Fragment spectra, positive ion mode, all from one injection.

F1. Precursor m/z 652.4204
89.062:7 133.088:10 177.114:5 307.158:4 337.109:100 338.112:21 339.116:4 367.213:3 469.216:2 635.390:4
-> Best ion formula, uncertain: C28H62NO15+. Retention time: 3.5 min.

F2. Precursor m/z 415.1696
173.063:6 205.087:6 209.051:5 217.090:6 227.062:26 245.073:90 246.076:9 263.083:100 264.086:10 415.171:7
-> Formula candidates: C22H27N2O4S+, score 0.44. Retention time: 3.5 min.

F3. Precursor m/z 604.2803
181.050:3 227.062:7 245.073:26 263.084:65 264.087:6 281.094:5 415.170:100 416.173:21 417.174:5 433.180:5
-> Ion C30H39N5NaO7+, likely [M+Na]+ of C30H39N5O7; structure open. Another ion of the same compound would help confirm this. (p = 0.73). Retention time: 3.5 min.

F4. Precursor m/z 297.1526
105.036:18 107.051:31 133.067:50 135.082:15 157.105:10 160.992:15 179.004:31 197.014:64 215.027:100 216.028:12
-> Best ion formula, uncertain: C19H21O3+. A better scan would help confirm this. Some main peaks are unassigned, so the spectrum may be mixed. Retention time: 3.7 min.

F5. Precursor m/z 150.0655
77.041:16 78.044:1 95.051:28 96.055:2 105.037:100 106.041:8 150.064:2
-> Best ion formula, uncertain: C7H8N3O+. A better scan would help confirm this. Some main peaks are unassigned, so the spectrum may be mixed. Retention time: 3.7 min.

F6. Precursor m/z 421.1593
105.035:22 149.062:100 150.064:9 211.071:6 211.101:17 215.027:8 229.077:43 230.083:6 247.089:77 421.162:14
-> No confident match or formula. Retention time: 3.8 min.

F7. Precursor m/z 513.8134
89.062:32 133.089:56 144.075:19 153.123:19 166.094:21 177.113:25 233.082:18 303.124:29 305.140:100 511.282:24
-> Small ions: 144.075 C5H10N3O2+. Retention time: 3.9 min.

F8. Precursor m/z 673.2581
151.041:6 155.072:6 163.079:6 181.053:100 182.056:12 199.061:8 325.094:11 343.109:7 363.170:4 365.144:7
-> Ion C34H41O14+, likely [M+H]+ of C34H40O14; structure open. Some main peaks are unassigned, so the spectrum may be mixed. Retention time: 4.0 min.

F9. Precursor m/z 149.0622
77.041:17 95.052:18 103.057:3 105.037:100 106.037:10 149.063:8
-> Formula candidates: C6H13O2S+, score 0.40. Retention time: 4.0 min.

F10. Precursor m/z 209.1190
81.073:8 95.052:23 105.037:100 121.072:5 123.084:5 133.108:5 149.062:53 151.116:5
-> Best ion formula, uncertain: C12H17O3+. A better scan would help confirm this. Some main peaks are unassigned, so the spectrum may be mixed. Retention time: 4.0 min.

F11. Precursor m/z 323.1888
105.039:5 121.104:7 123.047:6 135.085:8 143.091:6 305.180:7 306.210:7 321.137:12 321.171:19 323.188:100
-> Best ion formula, uncertain: C18H27O5+. A better scan would help confirm this. Retention time: 4.1 min.

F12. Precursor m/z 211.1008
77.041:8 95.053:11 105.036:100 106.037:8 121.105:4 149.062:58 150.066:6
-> Formula candidates: C8H19O4S+, score 0.18. Retention time: 4.1 min.

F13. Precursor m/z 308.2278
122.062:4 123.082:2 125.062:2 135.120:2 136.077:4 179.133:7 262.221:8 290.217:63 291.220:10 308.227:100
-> Mass differences fit H2O to 290.217, CH2O2 to 262.221. Retention time: 4.2 min.

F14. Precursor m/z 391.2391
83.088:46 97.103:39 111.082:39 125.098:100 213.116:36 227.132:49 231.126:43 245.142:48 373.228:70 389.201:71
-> Mass differences fit H2O to 373.228. Small ions: 97.103 C7H13+. Retention time: 4.4 min.

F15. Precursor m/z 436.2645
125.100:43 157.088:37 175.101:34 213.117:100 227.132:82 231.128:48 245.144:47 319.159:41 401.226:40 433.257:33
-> Best ion formula, uncertain: C21H40NO6S+. What was isolated is the M+2 isotope of that ion. (p = 0.50). Retention time: 4.6 min.

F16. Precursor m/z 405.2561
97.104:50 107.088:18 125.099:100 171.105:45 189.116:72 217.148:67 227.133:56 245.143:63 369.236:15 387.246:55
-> Best ion formula, uncertain: C24H34N2NaO2+. Another ion of the same compound would help confirm this. (p = 0.50). Retention time: 4.7 min.
Annotated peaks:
  387.246: C24H32N2NaO+ loss of H2O

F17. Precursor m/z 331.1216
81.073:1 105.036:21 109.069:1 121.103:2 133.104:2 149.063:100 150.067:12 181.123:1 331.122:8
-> Best ion formula, uncertain: C18H19O6+. A better scan would help confirm this. Some main peaks are unassigned, so the spectrum may be mixed. Retention time: 4.8 min.

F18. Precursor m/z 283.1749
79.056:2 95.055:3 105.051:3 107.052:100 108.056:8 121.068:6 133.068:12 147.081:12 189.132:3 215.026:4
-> Formula candidates: C16H27O2S+, score 0.40. Retention time: 4.8 min.

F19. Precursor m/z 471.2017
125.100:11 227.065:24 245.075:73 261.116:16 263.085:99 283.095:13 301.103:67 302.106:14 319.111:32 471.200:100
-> Best ion formula, uncertain: C24H32NaO8+. A better scan would help confirm this. Some main peaks are unassigned, so the spectrum may be mixed. Retention time: 4.9 min.

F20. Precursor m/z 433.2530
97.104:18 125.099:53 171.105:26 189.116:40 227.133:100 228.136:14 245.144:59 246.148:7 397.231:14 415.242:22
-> Mass differences fit H2O to 415.242, 2 H2O to 397.231. Retention time: 4.9 min.

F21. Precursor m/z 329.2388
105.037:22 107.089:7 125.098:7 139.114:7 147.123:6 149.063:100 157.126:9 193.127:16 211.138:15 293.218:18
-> Mass differences fit 2 H2O to 293.218. Small ions: 125.098 C8H13O+. Retention time: 5.0 min.

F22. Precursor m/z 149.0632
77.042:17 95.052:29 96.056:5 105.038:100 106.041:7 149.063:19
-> Formula candidates: C6H13O2S+, score 0.23. Retention time: 5.1 min.

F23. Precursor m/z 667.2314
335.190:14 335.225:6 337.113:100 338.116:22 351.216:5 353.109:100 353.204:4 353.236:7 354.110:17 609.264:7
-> Formula candidates: C25H39N4O17+, score 0.15. Retention time: 5.2 min.

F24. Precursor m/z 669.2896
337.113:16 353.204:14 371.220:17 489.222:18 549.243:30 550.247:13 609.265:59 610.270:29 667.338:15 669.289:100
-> Mass differences fit C2H4O2 to 609.265, C6H12O6 to 489.222. Formula candidates: C29H50O15P+, score 0.23. Retention time: 5.4 min.

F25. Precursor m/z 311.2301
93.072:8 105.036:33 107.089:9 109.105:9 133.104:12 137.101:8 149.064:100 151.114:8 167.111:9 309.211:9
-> Small ions: 93.072 C7H9+. Retention time: 5.5 min.

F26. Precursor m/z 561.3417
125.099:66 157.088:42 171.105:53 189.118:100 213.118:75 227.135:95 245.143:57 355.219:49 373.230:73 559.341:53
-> No annotation. Retention time: 5.5 min.

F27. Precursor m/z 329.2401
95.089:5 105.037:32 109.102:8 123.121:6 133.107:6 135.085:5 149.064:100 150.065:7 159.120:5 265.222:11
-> Best ion formula, uncertain: C17H33N2O4+. A better scan would help confirm this. Some main peaks are unassigned, so the spectrum may be mixed. Retention time: 5.5 min.

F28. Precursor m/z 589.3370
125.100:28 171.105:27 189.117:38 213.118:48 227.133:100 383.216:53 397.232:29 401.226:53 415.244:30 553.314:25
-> Mass differences fit 2 H2O to 553.314. Retention time: 5.6 min.

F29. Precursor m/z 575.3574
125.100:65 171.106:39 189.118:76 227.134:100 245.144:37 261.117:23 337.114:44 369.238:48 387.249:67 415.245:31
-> No annotation. Retention time: 5.7 min.

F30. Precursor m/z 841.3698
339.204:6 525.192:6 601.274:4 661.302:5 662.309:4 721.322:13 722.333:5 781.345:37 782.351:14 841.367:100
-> Mass differences fit C2H4O2 to 781.345, C6H12O6 to 661.302. Retention time: 5.8 min.

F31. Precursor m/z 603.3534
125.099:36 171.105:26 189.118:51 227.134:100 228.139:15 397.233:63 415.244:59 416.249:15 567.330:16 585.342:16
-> Mass differences fit H2O to 585.342, 2 H2O to 567.330. Retention time: 5.8 min.

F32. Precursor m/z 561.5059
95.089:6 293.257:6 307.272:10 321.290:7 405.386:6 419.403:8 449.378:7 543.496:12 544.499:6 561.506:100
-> Mass differences fit H2O to 543.496. Retention time: 6.9 min.

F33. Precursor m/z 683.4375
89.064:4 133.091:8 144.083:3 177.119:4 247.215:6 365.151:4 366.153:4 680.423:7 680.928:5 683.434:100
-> Best ion formula, uncertain: C35H64NaO11+. A better scan would help confirm this. Retention time: 7.0 min.

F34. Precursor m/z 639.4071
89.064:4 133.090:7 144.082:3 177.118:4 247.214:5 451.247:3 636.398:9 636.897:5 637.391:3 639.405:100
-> Best ion formula, uncertain: C33H60NaO10+. A better scan would help confirm this. Retention time: 7.0 min.

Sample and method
Sample origin: Homo sapiens
Acquired on: maXis
Preparation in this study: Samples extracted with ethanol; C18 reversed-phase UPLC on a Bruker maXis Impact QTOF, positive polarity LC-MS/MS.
Clinical group: healthy late preterm infant
Method: C18 RP-UPLC maXis Impact positive mode
Material: skin swab
